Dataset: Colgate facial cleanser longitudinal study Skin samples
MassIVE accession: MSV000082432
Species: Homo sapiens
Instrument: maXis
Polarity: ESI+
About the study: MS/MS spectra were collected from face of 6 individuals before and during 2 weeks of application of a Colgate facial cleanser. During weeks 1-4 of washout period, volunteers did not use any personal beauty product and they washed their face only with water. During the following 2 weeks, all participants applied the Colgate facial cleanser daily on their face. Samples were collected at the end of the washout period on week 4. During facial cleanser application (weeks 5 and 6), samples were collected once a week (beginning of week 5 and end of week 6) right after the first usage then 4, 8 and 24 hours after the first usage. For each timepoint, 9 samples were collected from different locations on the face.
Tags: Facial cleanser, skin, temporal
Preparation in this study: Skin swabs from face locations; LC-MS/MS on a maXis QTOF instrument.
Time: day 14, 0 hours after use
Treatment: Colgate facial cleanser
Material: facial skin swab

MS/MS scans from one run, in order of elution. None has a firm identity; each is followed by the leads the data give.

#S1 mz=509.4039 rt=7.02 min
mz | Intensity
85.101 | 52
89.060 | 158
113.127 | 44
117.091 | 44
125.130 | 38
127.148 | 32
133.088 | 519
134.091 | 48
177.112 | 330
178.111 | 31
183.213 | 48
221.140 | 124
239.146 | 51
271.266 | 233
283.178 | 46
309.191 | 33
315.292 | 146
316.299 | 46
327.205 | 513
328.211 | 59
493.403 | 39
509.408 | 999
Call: Ion formula C27H57O8+; adduct and structure open. This scan alone may not settle the call.

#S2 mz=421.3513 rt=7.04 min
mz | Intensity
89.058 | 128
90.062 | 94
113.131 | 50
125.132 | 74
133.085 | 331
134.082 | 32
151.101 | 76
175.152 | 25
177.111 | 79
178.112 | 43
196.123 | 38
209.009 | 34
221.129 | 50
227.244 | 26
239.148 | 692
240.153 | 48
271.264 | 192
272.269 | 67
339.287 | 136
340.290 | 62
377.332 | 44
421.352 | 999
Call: C23H49O6+; most likely C23H48O6 as [M+H]+. No structure assigned. Likely class: Organooxygen compounds. Confidence 0.89.
Possible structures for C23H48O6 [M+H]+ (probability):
- 2-[2-[2-[2-(2-tridecoxyethoxy)ethoxy]ethoxy]ethoxy]ethanol, CCCCCCCCCCCCCOCCOCCOCCOCCOCCO (0.11)
- CCCCCCCCCCCC(C)OCCOCCOCCOCCOCCO (in silico) (0.04)
- CC(C)CCCCCCCCCCOCCOCCOCCOCCOCCO (0.04)
- other (0.81)
Assigned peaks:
- 421.352 = C23H49O6+ precursor
- 339.287 = C21H39O3+ (C2H10O3 lost)
- 271.264 = C17H35O2+ (C6H14O4 lost)
- 239.148 = C10H23O6+ (C13H26 lost)
- 125.132 = C9H17+
- 113.131 = C8H17+

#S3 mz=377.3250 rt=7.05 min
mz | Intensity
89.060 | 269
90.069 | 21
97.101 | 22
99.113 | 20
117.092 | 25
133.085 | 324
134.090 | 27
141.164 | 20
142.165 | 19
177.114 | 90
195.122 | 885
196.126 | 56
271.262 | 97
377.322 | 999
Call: Ranked ion formulas (unconfirmed): C21H45O5+ 0.65. Top candidate: [M+H]+ of C21H44O5. Assuming C21H45O5+: assigned ions: 271.262 C17H35O2+, 195.122 C8H19O5+. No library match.

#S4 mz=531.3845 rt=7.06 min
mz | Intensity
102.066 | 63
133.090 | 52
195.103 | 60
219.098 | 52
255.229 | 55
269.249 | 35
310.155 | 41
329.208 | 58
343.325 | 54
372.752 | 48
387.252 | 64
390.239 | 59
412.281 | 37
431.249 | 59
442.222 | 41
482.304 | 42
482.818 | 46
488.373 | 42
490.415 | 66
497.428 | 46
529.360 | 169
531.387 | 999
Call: Tentative composition C27H56NaO8+. This ion alone may not settle the call.

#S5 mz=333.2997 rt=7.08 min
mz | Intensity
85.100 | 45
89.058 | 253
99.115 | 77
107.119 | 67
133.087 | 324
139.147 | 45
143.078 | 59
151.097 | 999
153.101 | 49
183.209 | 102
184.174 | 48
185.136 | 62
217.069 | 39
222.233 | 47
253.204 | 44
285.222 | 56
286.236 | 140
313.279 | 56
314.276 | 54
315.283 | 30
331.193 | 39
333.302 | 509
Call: C19H41O4+; most likely C19H40O4 as [M+H]+. No structure assigned. This scan alone may not settle the call. Confidence 0.90.
Possible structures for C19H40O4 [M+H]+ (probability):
- 2-[2-(2-tridecoxyethoxy)ethoxy]ethanol, CCCCCCCCCCCCCOCCOCCOCCO (0.31)
- 2-[2-(2-tridecan-5-yloxyethoxy)ethoxy]ethanol, CCCCCCCCC(CCCC)OCCOCCOCCO (0.04)
- 2-[2-(2-tridecan-6-yloxyethoxy)ethoxy]ethanol, CCCCCCCC(CCCCC)OCCOCCOCCO (0.04)
- 2-[2-[2-(2-pentyloctoxy)ethoxy]ethoxy]ethanol, CCCCCCC(CCCCC)COCCOCCOCCO (0.03)
- 1-[2-[2-(2-hexoxyethoxy)ethoxy]ethoxy]heptane, CCCCCCCOCCOCCOCCOCCCCCC (0.03)
- other (0.55)
Assigned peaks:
- 333.302 = C19H41O4+ precursor
- 151.097 = C6H15O4+ (C13H26 lost)
- 139.147 = C10H19+ (C9H22O4 lost)
- 85.100 = C6H13+

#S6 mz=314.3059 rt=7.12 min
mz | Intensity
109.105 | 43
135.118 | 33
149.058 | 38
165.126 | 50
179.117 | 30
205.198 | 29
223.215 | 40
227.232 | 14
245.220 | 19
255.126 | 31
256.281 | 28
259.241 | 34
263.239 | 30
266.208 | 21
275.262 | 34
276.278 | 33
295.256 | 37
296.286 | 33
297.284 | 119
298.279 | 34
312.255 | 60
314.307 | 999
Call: Tentative composition C19H40NO2+. This scan alone may not settle the call.

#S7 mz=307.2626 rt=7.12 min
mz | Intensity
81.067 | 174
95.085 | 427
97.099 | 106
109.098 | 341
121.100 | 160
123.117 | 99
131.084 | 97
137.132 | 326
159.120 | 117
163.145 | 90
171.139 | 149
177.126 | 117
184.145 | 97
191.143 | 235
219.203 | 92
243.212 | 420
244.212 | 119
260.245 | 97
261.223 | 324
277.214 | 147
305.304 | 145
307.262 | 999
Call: Tentatively the lipid FA 18:3 ethyl ester (C20H34O2, [M+H]+). Confidence 0.58.
Assigned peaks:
- 307.262 = C20H35O2+ precursor
- 277.214 = C18H29O2+ (C2H6 lost)
- 243.212 = C18H27+ (C2H8O2 lost)
- 191.143 = C13H19O+ (C7H16O lost)
- 177.126 = C12H17O+ (C8H18O lost)
- 171.139 = C10H19O2+ (C10H16 lost)
- 137.132 = C10H17+ (C10H18O2 lost)
- 131.084 = C10H11+ (C10H24O2 lost)
- 123.117 = C9H15+ (C11H20O2 lost)
- 121.100 = C9H13+ (C11H22O2 lost)
- 95.085 = C7H11+

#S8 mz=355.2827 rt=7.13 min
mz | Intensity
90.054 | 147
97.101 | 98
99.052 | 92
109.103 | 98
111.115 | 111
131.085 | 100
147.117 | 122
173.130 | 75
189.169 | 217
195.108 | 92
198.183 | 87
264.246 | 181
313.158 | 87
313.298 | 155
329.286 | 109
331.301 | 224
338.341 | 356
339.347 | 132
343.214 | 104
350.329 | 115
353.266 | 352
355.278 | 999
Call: Small ions: 147.117 C11H15+, 131.085 C10H11+, 111.115 C8H15+, 97.101 C7H13+, 90.054 C3H8NO2+. Formula: undetermined. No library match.

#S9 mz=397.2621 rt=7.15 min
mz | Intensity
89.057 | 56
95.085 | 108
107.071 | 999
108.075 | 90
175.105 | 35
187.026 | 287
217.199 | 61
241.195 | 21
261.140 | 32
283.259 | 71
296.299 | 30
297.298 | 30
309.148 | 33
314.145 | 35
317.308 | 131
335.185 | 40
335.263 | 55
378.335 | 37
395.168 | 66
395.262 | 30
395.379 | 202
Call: C19H41O6S+; most likely C19H40O6S as [M+H]+. No structure assigned. This scan alone may not settle the call. Confidence 0.89.
Possible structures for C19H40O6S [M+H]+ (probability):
- 2-(2-pentadecoxyethoxy)ethyl hydrogen sulfate, CCCCCCCCCCCCCCCOCCOCCOS(=O)(=O)O (0.33)
- other (0.67)
Assigned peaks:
- 335.263 = C18H39O3S+ (CH2O3 lost)
- 217.199 = C13H29S+ (C6H12O6 lost)
- 187.026 = C4H11O6S+
- 107.071 = C4H11O3+
- 95.085 = C7H11+

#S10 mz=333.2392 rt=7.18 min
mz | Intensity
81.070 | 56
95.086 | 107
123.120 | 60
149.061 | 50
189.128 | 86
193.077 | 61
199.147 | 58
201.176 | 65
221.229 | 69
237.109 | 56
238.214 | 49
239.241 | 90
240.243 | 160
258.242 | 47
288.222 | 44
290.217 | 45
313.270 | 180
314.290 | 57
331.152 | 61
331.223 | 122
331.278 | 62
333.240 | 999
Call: Tentative composition C19H34NaO3+. This ion alone may not settle the call.

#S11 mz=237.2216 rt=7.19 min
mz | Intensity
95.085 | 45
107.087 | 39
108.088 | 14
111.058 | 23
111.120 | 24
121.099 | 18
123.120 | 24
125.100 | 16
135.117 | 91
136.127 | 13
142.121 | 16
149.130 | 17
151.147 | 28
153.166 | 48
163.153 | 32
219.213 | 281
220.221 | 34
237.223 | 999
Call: Ion formula C16H29O+; adduct and structure open. This scan alone may not settle the call.

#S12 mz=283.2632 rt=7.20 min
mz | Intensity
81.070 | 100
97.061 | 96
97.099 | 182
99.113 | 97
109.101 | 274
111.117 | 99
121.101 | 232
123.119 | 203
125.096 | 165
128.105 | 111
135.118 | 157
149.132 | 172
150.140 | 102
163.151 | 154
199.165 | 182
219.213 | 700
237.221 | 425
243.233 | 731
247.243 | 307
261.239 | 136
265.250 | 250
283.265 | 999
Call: Ion formula C18H35O2+; adduct and structure open. Likely class: Fatty Acyls. Confidence 1.00.
Assigned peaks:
- 283.265 = C18H35O2+ precursor
- 265.250 = C18H33O+ (H2O lost)
- 247.243 = C18H31+ (2 H2O lost)
- 243.233 = C15H31O2+ (C3H4 lost)
- 237.221 = C16H29O+ (C2H6O lost)
- 149.132 = C11H17+ (C7H18O2 lost)
- 135.118 = C10H15+ (C8H20O2 lost)
- 125.096 = C8H13O+ (C10H22O lost)
- 121.101 = C9H13+ (C9H22O2 lost)
- 111.117 = C8H15+ (C10H20O2 lost)
- 109.101 = C8H13+ (C10H22O2 lost)
- 81.070 = C6H9+

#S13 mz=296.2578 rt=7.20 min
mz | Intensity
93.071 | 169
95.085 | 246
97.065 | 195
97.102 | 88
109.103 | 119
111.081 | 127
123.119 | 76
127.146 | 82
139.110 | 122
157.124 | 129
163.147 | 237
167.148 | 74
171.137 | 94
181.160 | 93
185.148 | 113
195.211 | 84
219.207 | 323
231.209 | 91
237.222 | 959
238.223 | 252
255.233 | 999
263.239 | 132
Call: Tentative composition C18H34NO2+. This scan alone may not settle the call. Confidence 0.88.
Assigned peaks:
- 255.233 = C16H31O2+ (C2H3N lost)
- 237.222 = C16H29O+ (C2H5NO lost)
- 231.209 = C17H27+ (CH7NO2 lost)
- 195.211 = C14H27+ (C4H7NO2 lost)
- 181.160 = C12H21O+ (C6H13NO lost)
- 171.137 = C10H19O2+ (C8H15N lost)
- 163.147 = C12H19+ (C6H15NO2 lost)
- 139.110 = C9H15O+ (C9H19NO lost)
- 111.081 = C7H11O+ (C11H23NO lost)
- 97.102 = C7H13+ (C11H21NO2 lost)
- 97.065 = C6H9O+ (C12H25NO lost)
- 95.085 = C7H11+
- 93.071 = C7H9+

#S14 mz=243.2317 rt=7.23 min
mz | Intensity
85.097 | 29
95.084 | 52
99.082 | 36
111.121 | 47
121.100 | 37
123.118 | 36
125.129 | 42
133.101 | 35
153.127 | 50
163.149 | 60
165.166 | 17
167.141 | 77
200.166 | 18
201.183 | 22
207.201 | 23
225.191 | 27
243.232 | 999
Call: Tentative composition C15H31O2+.

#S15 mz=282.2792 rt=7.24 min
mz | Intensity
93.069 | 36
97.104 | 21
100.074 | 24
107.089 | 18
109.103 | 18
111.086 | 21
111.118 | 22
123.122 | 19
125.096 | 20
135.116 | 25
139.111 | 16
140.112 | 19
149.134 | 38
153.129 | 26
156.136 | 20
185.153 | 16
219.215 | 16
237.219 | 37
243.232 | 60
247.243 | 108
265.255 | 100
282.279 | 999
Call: Tentatively the lipid FA 18:1 amide (C18H35NO, [M+H]+).

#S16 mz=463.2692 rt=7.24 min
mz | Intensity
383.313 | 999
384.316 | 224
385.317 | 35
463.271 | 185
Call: Likely 2-[2-(2-pentadecoxyethoxy)ethoxy]ethyl hydrogen sulfate, CCCCCCCCCCCCCCCOCCOCCOCCOS(=O)(=O)O or a close isomer (C21H44O7S, [M+Na]+). Likely class: Organic sulfuric acids and derivatives. Confidence 0.71.
Possible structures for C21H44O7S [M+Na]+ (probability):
- 2-[2-(2-pentadecoxyethoxy)ethoxy]ethyl hydrogen sulfate, CCCCCCCCCCCCCCCOCCOCCOCCOS(=O)(=O)O (0.71)
- other (0.29)
Assigned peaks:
- 463.271 = C21H44NaO7S+ precursor
- 383.313 = C21H44NaO4+ (SO3 lost)

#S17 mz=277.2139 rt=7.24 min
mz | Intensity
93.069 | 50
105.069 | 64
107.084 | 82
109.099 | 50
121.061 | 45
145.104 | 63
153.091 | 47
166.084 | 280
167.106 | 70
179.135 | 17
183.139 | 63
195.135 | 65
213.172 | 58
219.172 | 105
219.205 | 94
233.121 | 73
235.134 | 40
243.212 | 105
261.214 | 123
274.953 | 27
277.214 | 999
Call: Tentative composition C16H30NaO2+. This scan alone may not settle the call.

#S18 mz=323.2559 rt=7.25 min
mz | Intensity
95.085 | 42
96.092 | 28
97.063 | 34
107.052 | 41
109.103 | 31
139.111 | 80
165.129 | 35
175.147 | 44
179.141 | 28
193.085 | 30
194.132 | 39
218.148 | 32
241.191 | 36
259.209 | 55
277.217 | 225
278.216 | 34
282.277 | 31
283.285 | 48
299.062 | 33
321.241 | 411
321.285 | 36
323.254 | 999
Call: Ranked ion formulas (unconfirmed): C20H35O3+ 0.38. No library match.

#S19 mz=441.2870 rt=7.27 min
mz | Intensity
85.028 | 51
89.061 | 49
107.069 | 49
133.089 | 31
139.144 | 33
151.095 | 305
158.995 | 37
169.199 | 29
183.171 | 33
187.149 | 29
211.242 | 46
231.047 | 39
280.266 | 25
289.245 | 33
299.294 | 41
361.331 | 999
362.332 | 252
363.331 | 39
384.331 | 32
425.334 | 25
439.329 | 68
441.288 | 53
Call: [M+H]+ of C21H44O7S; a weak lead is 2-[2-(2-pentadecoxyethoxy)ethoxy]ethyl hydrogen sulfate, CCCCCCCCCCCCCCCOCCOCCOCCOS(=O)(=O)O or something close to it. Likely class: Organic sulfuric acids and derivatives. Confidence 0.60.
Possible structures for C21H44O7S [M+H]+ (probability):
- 2-[2-(2-pentadecoxyethoxy)ethoxy]ethyl hydrogen sulfate, CCCCCCCCCCCCCCCOCCOCCOCCOS(=O)(=O)O (0.60)
- other (0.40)
Assigned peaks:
- 441.288 = C21H45O7S+ precursor
- 361.331 = C21H45O4+ (SO3 lost)
- 299.294 = C19H39O2+ (C2H6O5S lost)
- 211.242 = C15H31+
- 151.095 = C6H15O4+
- 85.028 = C4H5O2+

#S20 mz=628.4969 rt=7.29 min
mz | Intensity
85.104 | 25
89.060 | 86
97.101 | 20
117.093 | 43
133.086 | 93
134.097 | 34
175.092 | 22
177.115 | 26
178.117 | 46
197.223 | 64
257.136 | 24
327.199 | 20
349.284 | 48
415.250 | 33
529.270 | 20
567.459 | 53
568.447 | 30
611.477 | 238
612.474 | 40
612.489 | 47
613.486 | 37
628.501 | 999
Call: Tentative composition C32H70NO10+.

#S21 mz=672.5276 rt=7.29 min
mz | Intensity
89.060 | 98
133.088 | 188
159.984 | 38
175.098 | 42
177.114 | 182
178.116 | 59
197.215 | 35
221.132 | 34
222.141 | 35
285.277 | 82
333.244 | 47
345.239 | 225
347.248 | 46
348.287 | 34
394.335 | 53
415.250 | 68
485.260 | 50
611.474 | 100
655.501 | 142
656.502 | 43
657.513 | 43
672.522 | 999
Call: Tentative composition C34H74NO11+. Confidence 0.58.
Assigned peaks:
- 672.522 = C34H74NO11+ precursor
- 655.501 = C34H71O11+ (NH3 lost)
- 611.474 = C32H67O10+ (C2H7NO lost)
- 415.250 = C18H39O10+
- 345.239 = C22H33O3+
- 333.244 = C21H33O3+
- 285.277 = C18H37O2+
- 221.132 = C17H17+
- 89.060 = C4H9O2+

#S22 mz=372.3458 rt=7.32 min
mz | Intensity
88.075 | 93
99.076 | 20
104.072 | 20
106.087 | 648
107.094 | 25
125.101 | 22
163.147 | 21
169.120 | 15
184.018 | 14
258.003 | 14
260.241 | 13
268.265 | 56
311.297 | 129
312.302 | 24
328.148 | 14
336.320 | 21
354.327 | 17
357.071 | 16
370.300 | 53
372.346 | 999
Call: C22H46NO3+; most likely C22H45NO3 as [M+H]+. No structure assigned. Likely class: Fatty Acyls. This scan alone may not settle the call. Confidence 0.77.
Possible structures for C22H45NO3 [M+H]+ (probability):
- N,N-bis(2-hydroxyethyl)octadecanamide, CCCCCCCCCCCCCCCCCC(=O)N(CCO)CCO (0.39)
- other (0.61)
Assigned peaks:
- 372.346 = C22H46NO3+ precursor
- 268.265 = C17H34NO+ (C5H12O2 lost)
- 106.087 = C4H12NO2+
- 88.075 = C4H10NO+
